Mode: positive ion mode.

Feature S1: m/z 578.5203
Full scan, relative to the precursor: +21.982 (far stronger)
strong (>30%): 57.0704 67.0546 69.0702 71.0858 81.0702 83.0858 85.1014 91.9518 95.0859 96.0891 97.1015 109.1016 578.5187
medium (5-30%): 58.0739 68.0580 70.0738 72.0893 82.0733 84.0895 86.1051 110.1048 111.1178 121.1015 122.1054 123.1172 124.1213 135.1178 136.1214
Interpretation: Tentative composition C37H69O4+. RT 1222 s. Energy setting: 27.5.

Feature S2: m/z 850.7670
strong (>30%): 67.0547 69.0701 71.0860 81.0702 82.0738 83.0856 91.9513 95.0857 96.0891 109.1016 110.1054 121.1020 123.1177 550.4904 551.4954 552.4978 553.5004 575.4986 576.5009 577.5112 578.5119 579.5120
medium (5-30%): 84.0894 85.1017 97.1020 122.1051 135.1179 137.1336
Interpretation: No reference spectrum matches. No formula scored well. Small ions: 137.1336 C10H17+, 135.1179 C10H15+, 123.1177 C9H15+, 121.1020 C9H13+, 109.1016 C8H13+, 97.1020 C7H13+, 95.0857 C7H11+, 85.1017 C6H13+, 83.0856 C6H11+, 81.0702 C6H9+, 71.0860 C5H11+, 69.0701 C5H9+, 67.0547 C5H7+. RT 1221 s. Energy setting: 27.5.

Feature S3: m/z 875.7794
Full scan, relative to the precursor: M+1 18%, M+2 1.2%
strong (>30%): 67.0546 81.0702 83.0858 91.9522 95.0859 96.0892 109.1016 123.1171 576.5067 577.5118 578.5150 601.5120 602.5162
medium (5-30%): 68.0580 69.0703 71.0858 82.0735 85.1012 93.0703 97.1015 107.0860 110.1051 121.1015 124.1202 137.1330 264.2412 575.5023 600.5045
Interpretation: Tentative composition C54H103N2O6+. Another ion of the same compound would help confirm this. Confidence 0.79. RT 1224 s. Energy setting: 27.5.
Peak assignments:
- 67.0546 C5H7+
- 69.0703 C5H9+
- 71.0858 C5H11+
- 81.0702 C6H9+
- 83.0858 C6H11+
- 85.1012 C6H13+
- 93.0703 C7H9+
- 95.0859 C7H11+
- 97.1015 C7H13+
- 107.0860 C8H11+
- 109.1016 C8H13+
- 121.1015 C9H13+
- 123.1171 C9H15+
- 137.1330 C10H17+
- 577.5118 C36H67NO4+•
- 578.5150 C36H68NO4+
- 601.5120 C38H67NO4+•
- 602.5162 C38H68NO4+

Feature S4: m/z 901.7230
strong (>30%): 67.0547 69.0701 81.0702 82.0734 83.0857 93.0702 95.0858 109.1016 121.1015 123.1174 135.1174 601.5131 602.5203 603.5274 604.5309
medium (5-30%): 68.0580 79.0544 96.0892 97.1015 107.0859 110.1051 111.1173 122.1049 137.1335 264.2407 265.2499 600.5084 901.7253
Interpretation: Tentative composition C57H98NaO6+. Confidence 0.59. The spectrum may be mixed. RT 1225 s. Energy setting: 27.5.
Peak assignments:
- 67.0547 C5H7+
- 69.0701 C5H9+
- 79.0544 C6H7+
- 81.0702 C6H9+
- 83.0857 C6H11+
- 93.0702 C7H9+
- 95.0858 C7H11+
- 97.1015 C7H13+
- 107.0859 C8H11+
- 109.1016 C8H13+
- 111.1173 C8H15+
- 121.1015 C9H13+
- 123.1174 C9H15+
- 135.1174 C10H15+
- 137.1335 C10H17+
- 265.2499 C16H34NaO+
- 901.7253 C57H98NaO6+ precursor

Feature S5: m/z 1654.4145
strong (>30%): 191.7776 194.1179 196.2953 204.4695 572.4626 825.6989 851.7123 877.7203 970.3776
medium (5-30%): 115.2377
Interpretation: Tentative composition C106H189O12+. Another ion of the same compound would help confirm this. Some main peaks are unassigned, so the spectrum may be mixed. RT 1222 s. Energy setting: 27.5.

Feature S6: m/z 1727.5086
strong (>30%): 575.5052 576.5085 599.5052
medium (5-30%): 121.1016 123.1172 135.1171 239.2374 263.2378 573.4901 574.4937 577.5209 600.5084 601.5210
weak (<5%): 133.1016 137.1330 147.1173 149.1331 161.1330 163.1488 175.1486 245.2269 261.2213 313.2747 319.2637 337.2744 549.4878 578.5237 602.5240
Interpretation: Tentative composition C110H200NO12+. Another ion of the same compound would help confirm this. Some main peaks are unassigned, so the spectrum may be mixed. RT 1224 s. Energy setting: 27.5.

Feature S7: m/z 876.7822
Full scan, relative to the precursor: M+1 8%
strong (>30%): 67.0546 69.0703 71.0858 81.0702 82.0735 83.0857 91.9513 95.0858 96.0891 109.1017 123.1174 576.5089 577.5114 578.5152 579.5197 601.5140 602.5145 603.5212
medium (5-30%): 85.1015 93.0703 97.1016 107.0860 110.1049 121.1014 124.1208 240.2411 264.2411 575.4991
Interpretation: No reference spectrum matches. No formula scored well. Small ions: 123.1174 C9H15+, 121.1014 C9H13+, 109.1017 C8H13+, 107.0860 C8H11+, 97.1016 C7H13+, 95.0858 C7H11+, 93.0703 C7H9+, 85.1015 C6H13+, 83.0857 C6H11+, 81.0702 C6H9+, 71.0858 C5H11+, 69.0703 C5H9+, 67.0546 C5H7+. RT 1224 s. Energy setting: 27.5.

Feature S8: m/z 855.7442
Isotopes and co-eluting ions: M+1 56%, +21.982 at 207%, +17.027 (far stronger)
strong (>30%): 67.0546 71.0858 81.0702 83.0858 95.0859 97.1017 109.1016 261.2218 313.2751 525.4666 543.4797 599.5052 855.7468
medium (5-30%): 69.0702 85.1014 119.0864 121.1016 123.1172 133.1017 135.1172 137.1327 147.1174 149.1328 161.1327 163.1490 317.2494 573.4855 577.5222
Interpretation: Likely formula C55H98O6 ([M+H]+, ion C55H99O6+). Class: Glycerolipids. This scan alone may not settle the call. Confidence 0.87. RT 1224 s. Energy setting: 27.5.
Peak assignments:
- 67.0546 C5H7+
- 69.0702 C5H9+
- 71.0858 C5H11+
- 81.0702 C6H9+
- 83.0858 C6H11+
- 85.1014 C6H13+
- 95.0859 C7H11+
- 97.1017 C7H13+
- 109.1016 C8H13+
- 119.0864 C9H11+
- 121.1016 C9H13+
- 123.1172 C9H15+
- 133.1017 C10H13+
- 135.1172 C10H15+
- 137.1327 C10H17+
- 147.1174 C11H15+
- 149.1328 C11H17+
- 161.1327 C12H17+
- 163.1490 C12H19+
- 261.2218 C18H29O+
- 313.2751 C19H37O3+
- 317.2494 C21H33O2+
- 525.4666 C36H61O2+
- 543.4797 C36H63O3+
- 573.4855 C37H65O4+
- 577.5222 C37H69O4+
- 599.5052 C39H67O4+
- 855.7468 C55H99O6+ precursor

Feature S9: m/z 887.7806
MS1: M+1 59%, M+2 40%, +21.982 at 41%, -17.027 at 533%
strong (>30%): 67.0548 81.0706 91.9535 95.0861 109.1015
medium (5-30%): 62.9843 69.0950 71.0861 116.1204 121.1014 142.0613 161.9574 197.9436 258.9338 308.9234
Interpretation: Ion formula C55H103N2O6+; adduct and structure open. Another ion of the same compound would help confirm this. RT 1219 s. Energy setting: 27.5.

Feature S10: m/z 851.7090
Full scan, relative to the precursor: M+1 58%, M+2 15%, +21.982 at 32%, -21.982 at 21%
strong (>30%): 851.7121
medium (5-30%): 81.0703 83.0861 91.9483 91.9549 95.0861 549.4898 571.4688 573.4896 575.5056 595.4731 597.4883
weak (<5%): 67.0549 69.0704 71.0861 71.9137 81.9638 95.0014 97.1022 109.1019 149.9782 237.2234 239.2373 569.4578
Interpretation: Likely formula C53H96O6 ([M+Na]+, ion C53H96NaO6+). Class: Glycerolipids. Confidence 0.84. RT 1221 s. Energy setting: 27.5.
Peak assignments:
- 67.0549 C5H7+
- 69.0704 C5H9+
- 71.0861 C5H11+
- 81.0703 C6H9+
- 83.0861 C6H11+
- 95.0861 C7H11+
- 97.1022 C7H13+
- 109.1019 C8H13+
- 237.2234 C16H29O+
- 239.2373 C16H31O+
- 571.4688 C35H64NaO4+
- 595.4731 C37H64NaO4+
- 851.7121 C53H96NaO6+ precursor

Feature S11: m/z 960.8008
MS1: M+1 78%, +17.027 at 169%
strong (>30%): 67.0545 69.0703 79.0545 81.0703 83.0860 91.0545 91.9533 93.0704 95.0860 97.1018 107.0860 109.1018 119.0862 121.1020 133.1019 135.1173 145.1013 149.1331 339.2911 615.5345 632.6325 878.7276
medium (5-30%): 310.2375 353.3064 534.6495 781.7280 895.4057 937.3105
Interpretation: Tentative composition C62H106NO6+. Confidence 0.80. RT 1222 s. Energy setting: 27.5.
Peak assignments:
- 67.0545 C5H7+
- 69.0703 C5H9+
- 79.0545 C6H7+
- 81.0703 C6H9+
- 83.0860 C6H11+
- 91.0545 C7H7+
- 93.0704 C7H9+
- 95.0860 C7H11+
- 97.1018 C7H13+
- 107.0860 C8H11+
- 109.1018 C8H13+
- 119.0862 C9H11+
- 121.1020 C9H13+
- 133.1019 C10H13+
- 135.1173 C10H15+
- 145.1013 C11H13+
- 149.1331 C11H17+
- 310.2375 C18H32NO3+
- 339.2911 C21H39O3+
- 353.3064 C22H41O3+
- 615.5345 C40H71O4+
- 632.6325 C42H82NO2+
- 878.7276 C56H96NO6+

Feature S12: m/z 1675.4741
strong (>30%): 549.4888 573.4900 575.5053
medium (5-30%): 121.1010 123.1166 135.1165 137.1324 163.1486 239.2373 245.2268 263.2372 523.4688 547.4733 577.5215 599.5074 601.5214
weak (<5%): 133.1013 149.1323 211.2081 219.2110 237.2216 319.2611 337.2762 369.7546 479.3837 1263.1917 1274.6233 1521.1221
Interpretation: Ion formula C106H196NO12+; adduct and structure open. Another ion of the same compound would help confirm this. Some main peaks are unassigned, so the spectrum may be mixed. RT 1221 s. Energy setting: 27.5.

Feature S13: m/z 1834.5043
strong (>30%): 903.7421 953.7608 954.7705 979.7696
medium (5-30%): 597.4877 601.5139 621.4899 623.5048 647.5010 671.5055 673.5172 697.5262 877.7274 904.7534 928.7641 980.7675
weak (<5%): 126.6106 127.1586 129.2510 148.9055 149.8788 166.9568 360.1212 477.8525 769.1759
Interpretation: Tentative composition C120H201O12+. Another ion of the same compound would help confirm this. Some main peaks are unassigned, so the spectrum may be mixed. RT 1222 s. Energy setting: 27.5.

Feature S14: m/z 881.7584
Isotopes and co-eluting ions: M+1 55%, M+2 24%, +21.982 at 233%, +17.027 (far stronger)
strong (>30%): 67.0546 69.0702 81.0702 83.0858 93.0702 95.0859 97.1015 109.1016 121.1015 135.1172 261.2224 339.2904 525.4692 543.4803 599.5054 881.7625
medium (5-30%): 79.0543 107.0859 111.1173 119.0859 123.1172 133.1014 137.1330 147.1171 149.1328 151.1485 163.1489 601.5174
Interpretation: Tentative composition C57H101O6+. RT 1221 s. Energy setting: 27.5.
Peak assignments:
- 67.0546 C5H7+
- 69.0702 C5H9+
- 79.0543 C6H7+
- 81.0702 C6H9+
- 83.0858 C6H11+
- 93.0702 C7H9+
- 95.0859 C7H11+
- 97.1015 C7H13+
- 107.0859 C8H11+
- 109.1016 C8H13+
- 111.1173 C8H15+
- 119.0859 C9H11+
- 121.1015 C9H13+
- 123.1172 C9H15+
- 133.1014 C10H13+
- 135.1172 C10H15+
- 137.1330 C10H17+
- 147.1171 C11H15+
- 149.1328 C11H17+
- 151.1485 C11H19+
- 163.1489 C12H19+
- 261.2224 C18H29O+
- 339.2904 C21H39O3+
- 525.4692 C36H61O2+
- 543.4803 C36H63O3+
- 599.5054 C39H67O4+
- 601.5174 C39H69O4+
- 881.7625 C57H101O6+ precursor

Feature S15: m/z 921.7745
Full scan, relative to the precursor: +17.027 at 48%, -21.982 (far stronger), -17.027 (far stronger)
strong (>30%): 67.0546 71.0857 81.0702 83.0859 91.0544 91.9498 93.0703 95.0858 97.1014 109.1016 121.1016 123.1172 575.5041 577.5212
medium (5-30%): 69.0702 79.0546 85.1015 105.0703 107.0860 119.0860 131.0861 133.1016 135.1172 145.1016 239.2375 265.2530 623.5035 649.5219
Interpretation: Tentative composition C59H102NO6+. RT 1225 s. Energy setting: 27.5.

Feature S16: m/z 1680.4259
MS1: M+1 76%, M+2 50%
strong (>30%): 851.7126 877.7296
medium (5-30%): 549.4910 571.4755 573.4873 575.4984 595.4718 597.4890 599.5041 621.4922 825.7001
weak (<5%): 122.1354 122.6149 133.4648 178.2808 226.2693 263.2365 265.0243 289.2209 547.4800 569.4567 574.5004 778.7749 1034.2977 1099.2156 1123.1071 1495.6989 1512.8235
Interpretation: Tentative composition C106H192NaO12+. Another ion of the same compound would help confirm this. Some main peaks are unassigned, so the spectrum may be mixed. RT 1221 s. Energy setting: 27.5.

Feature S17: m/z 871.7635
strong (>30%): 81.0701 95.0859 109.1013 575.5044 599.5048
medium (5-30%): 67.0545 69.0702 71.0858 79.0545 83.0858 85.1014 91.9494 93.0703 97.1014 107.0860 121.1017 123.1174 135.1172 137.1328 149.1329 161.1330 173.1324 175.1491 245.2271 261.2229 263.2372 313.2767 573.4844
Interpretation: Tentative composition C55H100NO6+. RT 1225 s. Energy setting: 27.5.

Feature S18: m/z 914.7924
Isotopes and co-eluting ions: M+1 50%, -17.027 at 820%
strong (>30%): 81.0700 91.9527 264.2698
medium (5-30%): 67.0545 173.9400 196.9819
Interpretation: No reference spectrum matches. No formula scored well. Small ions: 81.0700 C6H9+, 67.0545 C5H7+. RT 1224 s. Energy setting: 27.5.

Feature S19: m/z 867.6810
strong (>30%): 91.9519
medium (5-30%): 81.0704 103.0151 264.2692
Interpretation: Tentative composition C53H96KO6+. Another ion of the same compound would help confirm this. Some main peaks are unassigned, so the spectrum may be mixed. RT 1222 s. Energy setting: 27.5.

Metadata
Source: Mus musculus
MS platform: Thermo Q Exactive Orbitrap
Study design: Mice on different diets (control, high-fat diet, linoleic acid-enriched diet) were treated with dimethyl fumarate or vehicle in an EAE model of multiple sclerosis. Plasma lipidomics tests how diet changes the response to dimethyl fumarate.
Sample metadata: treatment: dimethyl fumarate; medium: control diet; material: blood plasma; sample source: Plasma; chromatography: Reversed phase; Thermo Acclaim C30 (150 x 2.1mm,3um)
Project: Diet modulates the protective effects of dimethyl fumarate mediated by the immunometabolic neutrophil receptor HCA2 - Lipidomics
